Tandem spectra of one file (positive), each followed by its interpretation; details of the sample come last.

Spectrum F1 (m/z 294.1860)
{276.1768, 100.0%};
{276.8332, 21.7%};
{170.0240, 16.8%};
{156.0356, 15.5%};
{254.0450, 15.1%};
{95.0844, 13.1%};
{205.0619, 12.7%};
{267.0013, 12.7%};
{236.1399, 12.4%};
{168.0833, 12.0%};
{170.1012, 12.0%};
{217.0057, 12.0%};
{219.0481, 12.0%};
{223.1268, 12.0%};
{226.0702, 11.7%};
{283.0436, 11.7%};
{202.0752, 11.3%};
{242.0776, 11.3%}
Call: Neutral losses: H2O to 276.1768. Tentative composition C20H24NO+. Much of the strong signal is not assigned to this ion. Retention 196 s.

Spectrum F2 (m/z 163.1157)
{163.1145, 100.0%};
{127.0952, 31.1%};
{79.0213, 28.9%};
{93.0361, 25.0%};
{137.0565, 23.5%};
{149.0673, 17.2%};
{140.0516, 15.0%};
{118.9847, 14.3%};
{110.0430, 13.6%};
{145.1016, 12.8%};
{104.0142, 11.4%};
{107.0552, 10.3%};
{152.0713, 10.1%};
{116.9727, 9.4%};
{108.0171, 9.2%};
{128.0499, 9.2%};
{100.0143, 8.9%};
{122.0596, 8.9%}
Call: Tentative composition C8H19OS+. This scan alone may not settle the call. Retention 198 s.

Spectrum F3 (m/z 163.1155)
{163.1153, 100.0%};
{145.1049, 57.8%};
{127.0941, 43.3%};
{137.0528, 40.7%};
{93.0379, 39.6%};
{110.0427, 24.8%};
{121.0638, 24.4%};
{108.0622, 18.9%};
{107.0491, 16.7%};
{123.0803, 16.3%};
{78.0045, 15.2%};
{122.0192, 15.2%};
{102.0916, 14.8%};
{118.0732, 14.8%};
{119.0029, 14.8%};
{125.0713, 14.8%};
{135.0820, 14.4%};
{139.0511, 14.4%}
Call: Neutral losses: H2O to 145.1049. Tentative composition C8H19OS+. Much of the strong signal is not assigned to this ion. Retention 199 s.

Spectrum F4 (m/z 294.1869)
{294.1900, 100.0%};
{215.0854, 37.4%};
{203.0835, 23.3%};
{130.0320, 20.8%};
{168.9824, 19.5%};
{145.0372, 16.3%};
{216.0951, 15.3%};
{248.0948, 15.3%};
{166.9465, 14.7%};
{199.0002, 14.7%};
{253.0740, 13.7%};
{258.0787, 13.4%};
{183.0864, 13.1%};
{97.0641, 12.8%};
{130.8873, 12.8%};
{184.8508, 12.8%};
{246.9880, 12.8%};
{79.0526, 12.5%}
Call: Formula: undetermined. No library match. Retention 200 s.

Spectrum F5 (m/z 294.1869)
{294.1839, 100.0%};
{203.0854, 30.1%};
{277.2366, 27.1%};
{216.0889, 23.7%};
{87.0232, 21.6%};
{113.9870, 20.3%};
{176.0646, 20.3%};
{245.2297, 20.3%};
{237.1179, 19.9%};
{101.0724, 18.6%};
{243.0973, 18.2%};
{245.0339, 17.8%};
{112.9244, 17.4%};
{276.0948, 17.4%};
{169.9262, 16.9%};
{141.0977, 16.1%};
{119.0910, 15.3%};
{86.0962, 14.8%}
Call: Tentative composition C20H24NO+. This scan alone may not settle the call. Much of the strong signal is not assigned to this ion. Retention 202 s.

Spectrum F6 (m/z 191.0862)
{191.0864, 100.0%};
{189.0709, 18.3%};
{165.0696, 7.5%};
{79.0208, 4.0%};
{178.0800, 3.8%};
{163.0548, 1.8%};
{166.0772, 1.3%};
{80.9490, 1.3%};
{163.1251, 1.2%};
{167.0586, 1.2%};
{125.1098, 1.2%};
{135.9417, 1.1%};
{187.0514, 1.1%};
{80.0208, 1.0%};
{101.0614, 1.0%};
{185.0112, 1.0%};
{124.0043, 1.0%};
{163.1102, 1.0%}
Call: Tentative composition C15H11+. Retention 206 s.

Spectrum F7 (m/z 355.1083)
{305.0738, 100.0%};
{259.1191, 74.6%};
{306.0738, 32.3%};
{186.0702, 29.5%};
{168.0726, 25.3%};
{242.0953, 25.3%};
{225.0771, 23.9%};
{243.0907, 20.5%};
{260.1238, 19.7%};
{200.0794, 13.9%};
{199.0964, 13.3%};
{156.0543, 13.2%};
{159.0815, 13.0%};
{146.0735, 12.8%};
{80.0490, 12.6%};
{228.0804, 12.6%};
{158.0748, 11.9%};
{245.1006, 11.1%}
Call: Ion C14H19N4O5S+, likely [M+H]+ of C14H18N4O5S; structure open. This scan alone may not settle the call. Retention 207 s.

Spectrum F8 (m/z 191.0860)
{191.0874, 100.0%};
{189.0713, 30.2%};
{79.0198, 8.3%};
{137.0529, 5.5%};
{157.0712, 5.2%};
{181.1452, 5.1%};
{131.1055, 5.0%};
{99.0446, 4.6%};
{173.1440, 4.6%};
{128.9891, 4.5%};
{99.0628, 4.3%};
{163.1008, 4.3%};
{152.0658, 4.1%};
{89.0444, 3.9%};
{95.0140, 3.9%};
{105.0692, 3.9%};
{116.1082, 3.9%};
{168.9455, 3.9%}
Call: Tentative composition C15H11+. This scan alone may not settle the call. Retention 207 s.

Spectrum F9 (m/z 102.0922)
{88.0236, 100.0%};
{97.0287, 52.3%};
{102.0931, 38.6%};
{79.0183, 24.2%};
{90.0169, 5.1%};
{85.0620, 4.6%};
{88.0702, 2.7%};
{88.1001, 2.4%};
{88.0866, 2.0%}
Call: Tentative composition C5H12NO+. Possibly formed in the source. Much of the strong signal is not assigned to this ion. Retention 219 s.

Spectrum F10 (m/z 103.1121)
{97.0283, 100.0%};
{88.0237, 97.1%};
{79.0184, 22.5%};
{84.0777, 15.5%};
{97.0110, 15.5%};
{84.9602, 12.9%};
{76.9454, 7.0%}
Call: The ion is C6H15O+. This scan alone may not settle the call. Much of the strong signal is not assigned to this ion. Retention 221 s.

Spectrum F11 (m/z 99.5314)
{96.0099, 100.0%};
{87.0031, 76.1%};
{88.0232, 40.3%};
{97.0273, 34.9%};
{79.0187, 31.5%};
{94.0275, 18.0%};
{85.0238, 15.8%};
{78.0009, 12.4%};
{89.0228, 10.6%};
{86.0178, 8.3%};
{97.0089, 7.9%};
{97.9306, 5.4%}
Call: Formula: undetermined. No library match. Retention 223 s.

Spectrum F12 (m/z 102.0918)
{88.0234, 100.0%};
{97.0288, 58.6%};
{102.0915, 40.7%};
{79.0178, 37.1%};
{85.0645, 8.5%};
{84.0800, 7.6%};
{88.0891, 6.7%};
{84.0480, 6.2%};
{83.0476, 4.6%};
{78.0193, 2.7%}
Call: Tentative composition C5H12NO+. Possibly formed in the source. Much of the strong signal is not assigned to this ion. Retention 225 s.

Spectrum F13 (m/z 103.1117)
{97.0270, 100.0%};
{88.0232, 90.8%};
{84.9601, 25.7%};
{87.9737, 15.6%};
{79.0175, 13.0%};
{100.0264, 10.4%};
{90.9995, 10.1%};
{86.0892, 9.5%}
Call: Tentative composition C6H15O+. This scan alone may not settle the call. Much of the strong signal is not assigned to this ion. Retention 227 s.

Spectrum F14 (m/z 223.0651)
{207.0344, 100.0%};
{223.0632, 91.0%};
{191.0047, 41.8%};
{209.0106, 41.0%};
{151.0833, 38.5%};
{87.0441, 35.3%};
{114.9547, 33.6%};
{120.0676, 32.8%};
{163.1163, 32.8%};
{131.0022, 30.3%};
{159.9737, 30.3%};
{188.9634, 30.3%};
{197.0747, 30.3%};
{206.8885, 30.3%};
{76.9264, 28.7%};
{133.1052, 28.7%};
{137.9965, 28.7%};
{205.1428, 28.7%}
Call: Tentative composition C9H19S3+. This scan alone may not settle the call. Much of the strong signal is not assigned to this ion. Retention 228 s.

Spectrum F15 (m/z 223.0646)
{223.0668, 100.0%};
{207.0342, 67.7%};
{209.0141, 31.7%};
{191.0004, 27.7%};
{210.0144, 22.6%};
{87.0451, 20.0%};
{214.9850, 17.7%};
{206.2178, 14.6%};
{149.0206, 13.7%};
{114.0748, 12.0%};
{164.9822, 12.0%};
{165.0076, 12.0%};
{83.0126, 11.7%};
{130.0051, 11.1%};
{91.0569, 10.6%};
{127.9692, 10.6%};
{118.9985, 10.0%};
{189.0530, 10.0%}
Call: Formula: undetermined. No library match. Retention 229 s.

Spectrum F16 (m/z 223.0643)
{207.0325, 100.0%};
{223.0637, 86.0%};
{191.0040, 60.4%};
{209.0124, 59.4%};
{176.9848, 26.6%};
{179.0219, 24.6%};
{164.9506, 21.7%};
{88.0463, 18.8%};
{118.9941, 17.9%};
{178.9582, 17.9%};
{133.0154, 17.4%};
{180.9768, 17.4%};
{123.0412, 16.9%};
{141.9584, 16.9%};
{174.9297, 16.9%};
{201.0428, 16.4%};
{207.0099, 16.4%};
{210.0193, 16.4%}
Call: Tentative composition C9H19S3+. This scan alone may not settle the call. Much of the strong signal is not assigned to this ion. Retention 230 s.

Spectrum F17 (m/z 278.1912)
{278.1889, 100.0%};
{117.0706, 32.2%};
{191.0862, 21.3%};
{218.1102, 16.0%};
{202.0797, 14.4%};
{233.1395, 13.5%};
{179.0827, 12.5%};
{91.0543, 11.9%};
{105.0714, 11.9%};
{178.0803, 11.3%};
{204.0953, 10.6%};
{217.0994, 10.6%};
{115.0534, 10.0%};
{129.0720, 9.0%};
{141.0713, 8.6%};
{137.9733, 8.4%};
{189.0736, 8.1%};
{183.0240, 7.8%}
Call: The ion is C20H24N+. Retention 231 s.

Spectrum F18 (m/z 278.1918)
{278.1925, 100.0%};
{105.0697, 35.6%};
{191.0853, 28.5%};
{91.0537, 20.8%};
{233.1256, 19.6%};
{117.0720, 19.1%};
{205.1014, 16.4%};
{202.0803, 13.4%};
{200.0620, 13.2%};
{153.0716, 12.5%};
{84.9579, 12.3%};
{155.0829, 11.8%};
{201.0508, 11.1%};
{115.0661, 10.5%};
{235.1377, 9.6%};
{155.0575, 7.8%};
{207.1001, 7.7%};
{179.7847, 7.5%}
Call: The ion is C20H24N+. Retention 233 s.

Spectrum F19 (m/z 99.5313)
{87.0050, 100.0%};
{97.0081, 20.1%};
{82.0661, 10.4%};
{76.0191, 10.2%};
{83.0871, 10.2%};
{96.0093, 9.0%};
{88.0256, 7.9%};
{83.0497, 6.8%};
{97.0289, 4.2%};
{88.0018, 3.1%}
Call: Formula: undetermined. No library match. Retention 235 s.

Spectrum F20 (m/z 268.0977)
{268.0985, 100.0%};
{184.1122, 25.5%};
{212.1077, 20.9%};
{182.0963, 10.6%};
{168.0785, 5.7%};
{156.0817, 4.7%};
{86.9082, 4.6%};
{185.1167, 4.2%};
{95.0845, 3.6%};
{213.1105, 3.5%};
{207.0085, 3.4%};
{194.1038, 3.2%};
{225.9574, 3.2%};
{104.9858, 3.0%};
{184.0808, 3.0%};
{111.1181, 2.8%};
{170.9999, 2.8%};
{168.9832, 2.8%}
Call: Neutral losses: C3H2O3 to 182.0963. Tentative composition C16H14NO3+. Retention 241 s.
Ranked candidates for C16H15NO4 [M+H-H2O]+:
  Coumarin 343, O=C(O)c1cc2cc3c4c(c2oc1=O)CCCN4CCC3 (0.30)
  none of these (0.70)

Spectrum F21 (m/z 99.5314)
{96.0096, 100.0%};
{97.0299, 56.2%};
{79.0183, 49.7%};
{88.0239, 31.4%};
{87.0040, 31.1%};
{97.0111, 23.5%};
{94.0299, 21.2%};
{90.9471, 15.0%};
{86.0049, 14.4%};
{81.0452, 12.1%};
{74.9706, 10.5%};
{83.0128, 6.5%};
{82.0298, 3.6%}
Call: Formula: undetermined. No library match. Retention 241 s.

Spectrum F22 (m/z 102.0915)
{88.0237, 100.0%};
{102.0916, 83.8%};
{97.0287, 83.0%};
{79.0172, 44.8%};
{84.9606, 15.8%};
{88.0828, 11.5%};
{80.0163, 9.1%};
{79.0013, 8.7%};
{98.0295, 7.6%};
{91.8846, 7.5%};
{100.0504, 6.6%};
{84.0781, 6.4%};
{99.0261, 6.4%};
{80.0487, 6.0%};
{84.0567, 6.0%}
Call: Tentative composition C5H12NO+. This spectrum alone may not be enough to confirm it. Much of the strong signal is not assigned to this ion. Retention 241 s.

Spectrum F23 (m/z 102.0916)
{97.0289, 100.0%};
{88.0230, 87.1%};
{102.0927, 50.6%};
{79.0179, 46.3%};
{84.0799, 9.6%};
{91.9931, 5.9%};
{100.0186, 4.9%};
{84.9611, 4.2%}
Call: Tentative composition C5H12NO+. This spectrum alone may not be enough to confirm it. Much of the strong signal is not assigned to this ion. Retention 243 s.

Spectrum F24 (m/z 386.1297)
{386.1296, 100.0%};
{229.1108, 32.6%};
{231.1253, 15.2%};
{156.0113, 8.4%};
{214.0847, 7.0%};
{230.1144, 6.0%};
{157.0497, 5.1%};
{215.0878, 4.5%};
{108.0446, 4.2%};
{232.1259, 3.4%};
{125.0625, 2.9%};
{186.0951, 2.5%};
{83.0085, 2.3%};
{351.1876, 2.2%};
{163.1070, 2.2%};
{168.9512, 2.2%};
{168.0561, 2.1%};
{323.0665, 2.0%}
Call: Ion C18H20N5O3S+, likely [M+H]+ of C18H19N5O3S; structure open. Retention 247 s.

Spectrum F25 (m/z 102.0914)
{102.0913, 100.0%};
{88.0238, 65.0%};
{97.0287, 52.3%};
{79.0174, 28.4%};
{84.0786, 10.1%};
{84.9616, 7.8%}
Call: Tentative composition C5H12NO+. This spectrum alone may not be enough to confirm it. Much of the strong signal is not assigned to this ion. Retention 248 s.

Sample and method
Mass spectrometer: maXis
Run details: run type: pooled QC
Project: CMI - UVA Fecal Metabolomics 10.11.2018
